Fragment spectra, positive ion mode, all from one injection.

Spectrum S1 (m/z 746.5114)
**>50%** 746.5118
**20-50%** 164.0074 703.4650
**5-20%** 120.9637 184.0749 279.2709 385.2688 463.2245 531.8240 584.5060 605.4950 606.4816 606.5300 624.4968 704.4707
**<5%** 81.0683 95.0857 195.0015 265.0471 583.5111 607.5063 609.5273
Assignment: Best ion formula, uncertain: C41H74NNaO7P+. This scan alone may not settle the call. Observed at 826 s.
Peaks: 95.0857 C7H11+; 164.0074 C2H8NNaO4P+; 184.0749 C12H10NO+; 703.4650 C39H69NaO7P+; 746.5118 C41H74NNaO7P+ precursor

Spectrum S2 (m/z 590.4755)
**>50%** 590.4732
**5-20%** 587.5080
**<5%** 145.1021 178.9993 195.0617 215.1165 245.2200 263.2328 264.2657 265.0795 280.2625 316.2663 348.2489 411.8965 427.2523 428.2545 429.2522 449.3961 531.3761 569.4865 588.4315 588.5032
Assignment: Best ion formula, uncertain: C36H64NO5+. This scan alone may not settle the call. Observed at 824 s.

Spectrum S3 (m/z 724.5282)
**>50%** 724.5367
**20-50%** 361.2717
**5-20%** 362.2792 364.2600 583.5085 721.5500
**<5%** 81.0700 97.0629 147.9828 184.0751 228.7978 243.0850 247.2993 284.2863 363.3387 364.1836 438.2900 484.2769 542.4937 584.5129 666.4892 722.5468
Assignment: Mass differences fit C2H8NO4P to 583.5085. By mass alone: 81.0700 C6H9+. No confident formula. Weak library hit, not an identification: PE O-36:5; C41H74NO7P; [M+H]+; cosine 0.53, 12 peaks. Observed at 844 s.

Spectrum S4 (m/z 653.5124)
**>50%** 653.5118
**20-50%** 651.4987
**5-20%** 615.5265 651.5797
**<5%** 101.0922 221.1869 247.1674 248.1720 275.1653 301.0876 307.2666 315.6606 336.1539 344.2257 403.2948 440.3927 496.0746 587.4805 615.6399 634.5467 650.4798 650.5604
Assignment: Best ion formula, uncertain: C40H70NaO5+. This ion alone may not settle the call. Observed at 834 s.

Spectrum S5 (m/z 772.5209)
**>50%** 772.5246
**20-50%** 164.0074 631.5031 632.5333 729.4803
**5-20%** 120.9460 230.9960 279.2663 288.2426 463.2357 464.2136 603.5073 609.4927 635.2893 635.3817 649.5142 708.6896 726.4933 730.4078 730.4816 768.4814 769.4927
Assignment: A weak lead: PE O-38:6, C43H76NO7P, [M+Na]+. Observed at 843 s.
Peaks: 164.0074 C2H8NNaO4P+; 632.5333 C41H71NNaO2+; 729.4803 C41H71NaO7P+; 772.5246 C43H76NNaO7P+ precursor

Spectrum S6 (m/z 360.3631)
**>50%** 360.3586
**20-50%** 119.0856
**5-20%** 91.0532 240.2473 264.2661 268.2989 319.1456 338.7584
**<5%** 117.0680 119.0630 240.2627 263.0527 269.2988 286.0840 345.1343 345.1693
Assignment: Tentatively Cetalkonium, CCCCCCCCCCCCCCCC[N+](C)(C)Cc1ccccc1 or a related isomer (C25H46N, [M]+). This scan alone may not settle the call. Observed at 828 s.
Peaks: 91.0532 C7H7+; 117.0680 C9H9+; 119.0856 C9H11+; 264.2661 C18H34N+; 268.2989 C18H38N+; 360.3586 C25H46N+ precursor
Structure candidates, most likely first: Cetalkonium, CCCCCCCCCCCCCCCC[N+](C)(C)Cc1ccccc1 as [M]+ 0.54; N-benzyloctadecan-1-amine, CCCCCCCCCCCCCCCCCCNCc1ccccc1 as [M+H]+ 0.04; benzyl(trihexyl)azanium, CCCCCC[N+](CCCCCC)(CCCCCC)Cc1ccccc1 as [M]+ 0.03; something else 0.39

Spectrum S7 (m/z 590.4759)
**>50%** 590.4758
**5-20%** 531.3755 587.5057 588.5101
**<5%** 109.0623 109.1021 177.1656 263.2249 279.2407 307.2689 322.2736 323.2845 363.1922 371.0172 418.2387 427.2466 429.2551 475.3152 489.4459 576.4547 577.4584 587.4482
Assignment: Best ion formula, uncertain: C36H64NO5+. This scan alone may not settle the call. Observed at 825 s.

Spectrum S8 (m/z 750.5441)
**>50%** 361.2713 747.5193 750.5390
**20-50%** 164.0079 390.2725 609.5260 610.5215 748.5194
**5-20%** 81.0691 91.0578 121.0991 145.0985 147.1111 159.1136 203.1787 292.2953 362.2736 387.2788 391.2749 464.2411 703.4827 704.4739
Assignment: Best ion formula, uncertain: C43H77NO7P+. Likely class: Glycerophospholipids. Observed at 836 s.
Peaks: 81.0691 C6H9+; 121.0991 C9H13+; 145.0985 C11H13+; 164.0079 C4H7NO4P+; 203.1787 C15H23+; 292.2953 C20H38N+; 361.2713 C23H37O3+; 610.5215 C37H73NO3P+; 750.5390 C43H77NO7P+ precursor

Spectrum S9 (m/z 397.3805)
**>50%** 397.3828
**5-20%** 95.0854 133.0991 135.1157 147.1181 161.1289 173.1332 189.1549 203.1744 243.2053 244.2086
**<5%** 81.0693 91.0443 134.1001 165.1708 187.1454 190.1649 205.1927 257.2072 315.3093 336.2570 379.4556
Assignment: Best ion formula, uncertain: C29H49+. Observed at 843 s.

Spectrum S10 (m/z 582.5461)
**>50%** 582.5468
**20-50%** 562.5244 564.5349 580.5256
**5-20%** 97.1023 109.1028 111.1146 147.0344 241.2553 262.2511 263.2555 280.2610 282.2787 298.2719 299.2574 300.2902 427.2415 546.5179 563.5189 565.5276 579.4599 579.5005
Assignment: Best ion formula, uncertain: C36H72NO4+. This scan alone may not settle the call. Observed at 823 s.

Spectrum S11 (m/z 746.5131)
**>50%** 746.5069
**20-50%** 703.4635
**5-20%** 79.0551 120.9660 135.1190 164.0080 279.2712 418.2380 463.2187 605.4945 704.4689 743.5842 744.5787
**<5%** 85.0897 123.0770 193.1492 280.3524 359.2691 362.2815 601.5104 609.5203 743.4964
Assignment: A weak lead: PE O-36:5, C41H74NO7P, [M+Na]+. This scan alone may not settle the call. Observed at 828 s.
Peaks: 79.0551 C6H7+; 120.9660 C2H2O4P+; 123.0770 C6H12NaO+; 463.2187 C23H37NaO6P+; 609.5203 C39H70NaO3+; 703.4635 C39H69NaO7P+; 746.5069 C41H74NNaO7P+ precursor

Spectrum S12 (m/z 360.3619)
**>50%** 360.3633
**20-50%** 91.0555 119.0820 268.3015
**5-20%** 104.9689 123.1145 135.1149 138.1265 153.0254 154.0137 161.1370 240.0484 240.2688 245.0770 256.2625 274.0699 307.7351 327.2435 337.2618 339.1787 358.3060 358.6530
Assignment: Best ion formula, uncertain: C25H46N+. Observed at 831 s.

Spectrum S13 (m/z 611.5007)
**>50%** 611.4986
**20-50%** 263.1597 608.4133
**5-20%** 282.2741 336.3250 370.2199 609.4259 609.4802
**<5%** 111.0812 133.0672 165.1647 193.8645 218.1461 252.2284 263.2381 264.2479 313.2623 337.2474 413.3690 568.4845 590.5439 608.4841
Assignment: By mass alone: 111.0812 C7H11O+. No confident formula. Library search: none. Observed at 823 s.

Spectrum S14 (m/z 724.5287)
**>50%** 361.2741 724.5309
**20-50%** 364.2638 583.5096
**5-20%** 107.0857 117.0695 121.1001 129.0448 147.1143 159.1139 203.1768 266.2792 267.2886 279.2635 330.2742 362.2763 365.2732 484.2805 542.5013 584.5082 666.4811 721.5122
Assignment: Mass differences fit C2H8NO4P to 583.5096. By mass alone: 117.0695 C9H9+, 107.0857 C8H11+. Ranked ion formulas (unconfirmed): C41H75NO7P+ 0.11. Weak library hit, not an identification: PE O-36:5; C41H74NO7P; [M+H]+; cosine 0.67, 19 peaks. Observed at 824 s.

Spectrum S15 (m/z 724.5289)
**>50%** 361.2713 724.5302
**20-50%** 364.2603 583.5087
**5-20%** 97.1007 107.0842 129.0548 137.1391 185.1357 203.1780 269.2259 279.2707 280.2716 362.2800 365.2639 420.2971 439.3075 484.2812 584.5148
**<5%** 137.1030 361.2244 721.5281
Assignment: Probably PE O-36:5, C41H74NO7P, as [M+H]+. Observed at 825 s.
Peaks: 97.1007 C7H13+; 107.0842 C8H11+; 129.0548 C6H9O3+; 203.1780 C15H23+; 269.2259 C20H29+; 361.2713 C23H37O3+; 484.2812 C25H43NO6P+; 583.5087 C39H67O3+; 724.5302 C41H75NO7P+ precursor

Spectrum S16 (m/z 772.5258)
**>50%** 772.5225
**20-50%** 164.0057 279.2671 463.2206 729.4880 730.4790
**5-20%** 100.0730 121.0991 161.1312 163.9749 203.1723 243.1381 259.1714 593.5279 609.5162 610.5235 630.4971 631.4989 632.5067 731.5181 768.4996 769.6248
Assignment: A weak lead: PE O-38:6, C43H76NO7P, [M+Na]+. This scan alone may not settle the call. Observed at 841 s.
Peaks: 161.1312 C12H17+; 164.0057 C2H8NNaO4P+; 243.1381 C16H19O2+; 279.2671 C19H35O+; 730.4790 C40H70NNaO7P+; 772.5225 C43H76NNaO7P+ precursor

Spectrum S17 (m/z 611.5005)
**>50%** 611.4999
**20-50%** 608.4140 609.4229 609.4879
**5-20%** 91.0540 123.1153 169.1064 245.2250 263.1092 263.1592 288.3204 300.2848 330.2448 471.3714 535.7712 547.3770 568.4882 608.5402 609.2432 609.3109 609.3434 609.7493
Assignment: Mass differences fit HNCO to 568.4882. By mass alone: 91.0540 C7H7+. No confident formula. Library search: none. Observed at 824 s.

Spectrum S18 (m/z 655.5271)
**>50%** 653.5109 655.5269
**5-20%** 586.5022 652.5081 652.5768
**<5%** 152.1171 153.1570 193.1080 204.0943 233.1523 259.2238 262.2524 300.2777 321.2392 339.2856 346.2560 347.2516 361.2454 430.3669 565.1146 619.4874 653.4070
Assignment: Best ion formula, uncertain: C42H71O5+. This scan alone may not settle the call. Observed at 838 s.

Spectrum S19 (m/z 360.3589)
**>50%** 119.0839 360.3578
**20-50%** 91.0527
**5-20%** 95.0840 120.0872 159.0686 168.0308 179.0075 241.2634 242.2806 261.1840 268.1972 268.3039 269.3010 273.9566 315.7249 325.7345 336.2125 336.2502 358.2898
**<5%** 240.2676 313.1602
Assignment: Best ion formula, uncertain: C25H46N+. Observed at 829 s.
Peaks: 91.0527 C7H7+; 95.0840 C7H11+; 119.0839 C9H11+; 240.2676 C16H34N+; 242.2806 C16H36N+; 360.3578 C25H46N+ precursor

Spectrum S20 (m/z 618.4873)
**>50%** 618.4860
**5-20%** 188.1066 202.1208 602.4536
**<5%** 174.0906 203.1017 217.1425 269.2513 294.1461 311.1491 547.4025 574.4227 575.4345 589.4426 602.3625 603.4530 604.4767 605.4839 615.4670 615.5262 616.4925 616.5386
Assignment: Ranked ion formulas (unconfirmed): C41H64NO3+ 0.19. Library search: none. Observed at 837 s.

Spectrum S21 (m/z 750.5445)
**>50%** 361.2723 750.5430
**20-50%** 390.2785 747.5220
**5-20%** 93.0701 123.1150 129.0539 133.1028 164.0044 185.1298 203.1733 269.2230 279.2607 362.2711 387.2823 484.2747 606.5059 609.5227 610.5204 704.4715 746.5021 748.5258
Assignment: Best ion formula, uncertain: C43H77NO7P+. Observed at 840 s.
Peaks: 93.0701 C7H9+; 123.1150 C9H15+; 129.0539 C6H9O3+; 185.1298 C14H17+; 269.2230 C20H29+; 361.2723 C23H37O3+; 387.2823 C25H39O3+; 484.2747 C25H43NO6P+; 609.5227 C41H69O3+; 750.5430 C43H77NO7P+ precursor

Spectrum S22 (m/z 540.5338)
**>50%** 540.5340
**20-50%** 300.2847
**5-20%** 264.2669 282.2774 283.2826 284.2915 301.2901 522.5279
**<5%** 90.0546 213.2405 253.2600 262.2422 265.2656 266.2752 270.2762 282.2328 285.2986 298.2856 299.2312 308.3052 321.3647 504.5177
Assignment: Best ion formula, uncertain: C34H70NO3+. Observed at 843 s.
Peaks: 90.0546 C3H8NO2+; 264.2669 C18H34N+; 270.2762 C17H36NO+; 282.2774 C18H36NO+; 284.2915 C18H38NO+; 300.2847 C18H38NO2+; 540.5340 C34H70NO3+ precursor

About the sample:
Organism: Mus musculus
MS platform: maXis
Preparation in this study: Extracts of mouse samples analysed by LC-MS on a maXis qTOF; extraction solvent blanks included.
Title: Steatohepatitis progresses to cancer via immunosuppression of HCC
